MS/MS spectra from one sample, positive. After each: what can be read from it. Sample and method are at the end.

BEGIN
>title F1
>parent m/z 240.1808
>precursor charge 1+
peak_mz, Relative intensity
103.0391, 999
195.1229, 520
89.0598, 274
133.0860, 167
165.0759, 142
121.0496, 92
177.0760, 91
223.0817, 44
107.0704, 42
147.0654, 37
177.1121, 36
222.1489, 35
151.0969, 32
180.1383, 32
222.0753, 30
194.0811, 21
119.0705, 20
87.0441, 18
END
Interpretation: C10H26NO5+; most likely C10H22O5 as [M+NH4]+. No structure assigned. Confidence 0.81. Eluted at 1.9 min.
Assigned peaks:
- 89.0598 C4H9O2+
- 103.0391 C4H7O3+
- 107.0704 C4H11O3+
- 121.0496 C4H9O4+
- 195.1229 C8H19O5+ (loss of C2H7N)

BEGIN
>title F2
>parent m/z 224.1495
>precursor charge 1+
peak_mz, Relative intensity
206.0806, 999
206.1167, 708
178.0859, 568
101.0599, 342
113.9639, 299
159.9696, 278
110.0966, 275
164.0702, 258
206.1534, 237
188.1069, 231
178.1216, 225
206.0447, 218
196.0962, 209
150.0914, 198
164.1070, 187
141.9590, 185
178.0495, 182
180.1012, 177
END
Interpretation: No annotation. Eluted at 2.1 min.

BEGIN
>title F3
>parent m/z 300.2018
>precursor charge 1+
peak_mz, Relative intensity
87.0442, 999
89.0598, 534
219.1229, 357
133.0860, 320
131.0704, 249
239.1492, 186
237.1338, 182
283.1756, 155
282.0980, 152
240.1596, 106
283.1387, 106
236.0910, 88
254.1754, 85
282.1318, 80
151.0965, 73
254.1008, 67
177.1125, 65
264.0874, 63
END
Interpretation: Likely Hexaethylene glycol, OCCOCCOCCOCCOCCOCCO (C12H26O7, [M+NH4]+). Class: Organooxygen compounds. Confidence 0.77. Eluted at 2.2 min.
Assigned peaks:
- 87.0442 C4H7O2+
- 89.0598 C4H9O2+
- 131.0704 C6H11O3+
- 151.0965 C6H15O4+
- 219.1229 C10H19O5+ (loss of C2H11NO2)
- 237.1338 C10H21O6+ (loss of C2H9NO)
- 239.1492 C10H23O6+ (loss of C2H7NO)
- 283.1756 C12H27O7+ (loss of NH3)
Chance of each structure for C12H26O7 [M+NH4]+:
- Hexaethylene glycol, OCCOCCOCCOCCOCCOCCO, p=77%
- other, p=23%

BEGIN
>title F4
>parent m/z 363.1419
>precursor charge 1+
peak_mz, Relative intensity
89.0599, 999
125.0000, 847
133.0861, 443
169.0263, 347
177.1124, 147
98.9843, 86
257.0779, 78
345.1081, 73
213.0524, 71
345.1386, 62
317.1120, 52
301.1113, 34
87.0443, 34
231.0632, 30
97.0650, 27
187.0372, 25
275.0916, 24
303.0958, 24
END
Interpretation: Fragments with one fitting formula: 89.0599 C4H9O2+. Often a marker: 89.0599 (polyethylene glycol unit); isomers are possible. Ranked ion formulas (unconfirmed): C12H28O10P+, score 0.26; C17H24NaO7+, score 0.16. Eluted at 2.0 min.

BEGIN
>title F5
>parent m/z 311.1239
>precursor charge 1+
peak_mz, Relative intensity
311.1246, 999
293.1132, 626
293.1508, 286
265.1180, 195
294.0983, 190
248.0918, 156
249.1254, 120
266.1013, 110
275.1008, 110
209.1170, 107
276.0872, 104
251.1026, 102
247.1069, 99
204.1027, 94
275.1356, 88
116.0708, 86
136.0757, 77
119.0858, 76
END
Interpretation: C14H19N2O6+; most likely C14H18N2O6 as [M+H]+. No structure assigned. Confidence 0.84. Eluted at 2.2 min.
Assigned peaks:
- 116.0708 C5H10NO2+
- 119.0858 C9H11+
- 136.0757 C8H10NO+
- 204.1027 C12H14NO2+
- 209.1170 C12H17O3+
- 248.0918 C13H14NO4+ (loss of CH5NO2)
- 251.1026 C12H15N2O4+ (loss of C2H4O2)
- 265.1180 C13H17N2O4+ (loss of CH2O2)
- 276.0872 C14H14NO5+ (loss of H2O + NH3)
- 293.1132 C14H17N2O5+ (loss of H2O)
- 294.0983 C14H16NO6+ (loss of NH3)
- 311.1246 C14H19N2O6+ precursor

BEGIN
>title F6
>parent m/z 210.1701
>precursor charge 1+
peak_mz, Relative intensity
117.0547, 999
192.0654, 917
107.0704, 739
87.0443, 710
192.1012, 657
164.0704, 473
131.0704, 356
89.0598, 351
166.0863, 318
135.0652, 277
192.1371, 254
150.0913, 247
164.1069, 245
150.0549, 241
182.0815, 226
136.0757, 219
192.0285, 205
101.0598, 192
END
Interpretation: Ion formula C9H24NO4+; adduct and structure open. A better scan would help confirm this. Eluted at 2.2 min.

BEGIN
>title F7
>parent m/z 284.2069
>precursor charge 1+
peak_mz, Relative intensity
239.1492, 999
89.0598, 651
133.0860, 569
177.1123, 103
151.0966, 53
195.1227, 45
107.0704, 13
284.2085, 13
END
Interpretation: [M+NH4]+ of C12H26O6; best candidate, uncertain: 3,6,9,12,15-Pentaoxaheptadecan-1-ol, CCOCCOCCOCCOCCOCCO. Class: Organooxygen compounds. Confidence 0.55. Eluted at 2.2 min.
Assigned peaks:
- 89.0598 C4H9O2+
- 151.0966 C6H15O4+
- 195.1227 C8H19O5+ (loss of C4H11NO)
- 239.1492 C10H23O6+ (loss of C2H7N)
- 284.2085 C12H30NO6+ precursor
Chance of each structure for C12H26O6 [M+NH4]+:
- 3,6,9,12,15-Pentaoxaheptadecan-1-ol, CCOCCOCCOCCOCCOCCO, p=55%
- other, p=45%

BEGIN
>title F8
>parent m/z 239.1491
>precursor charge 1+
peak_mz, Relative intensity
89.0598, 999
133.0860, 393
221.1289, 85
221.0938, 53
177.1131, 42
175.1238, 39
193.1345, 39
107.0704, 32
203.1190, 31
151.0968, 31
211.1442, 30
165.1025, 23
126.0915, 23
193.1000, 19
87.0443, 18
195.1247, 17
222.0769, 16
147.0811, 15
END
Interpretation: Likely pentaethylene glycol, OCCOCCOCCOCCOCCO (C10H22O6, [M+H]+). Class: Organooxygen compounds. Confidence 0.77. Eluted at 2.1 min.
Assigned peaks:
- 89.0598 C4H9O2+
- 177.1131 C8H17O4+ (loss of C2H6O2)
Chance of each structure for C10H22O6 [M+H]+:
- pentaethylene glycol, OCCOCCOCCOCCOCCO, p=77%
- other, p=23%

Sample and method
Source given for the study: environmental samples
Mass spectrometer: Q Exactive
Preparation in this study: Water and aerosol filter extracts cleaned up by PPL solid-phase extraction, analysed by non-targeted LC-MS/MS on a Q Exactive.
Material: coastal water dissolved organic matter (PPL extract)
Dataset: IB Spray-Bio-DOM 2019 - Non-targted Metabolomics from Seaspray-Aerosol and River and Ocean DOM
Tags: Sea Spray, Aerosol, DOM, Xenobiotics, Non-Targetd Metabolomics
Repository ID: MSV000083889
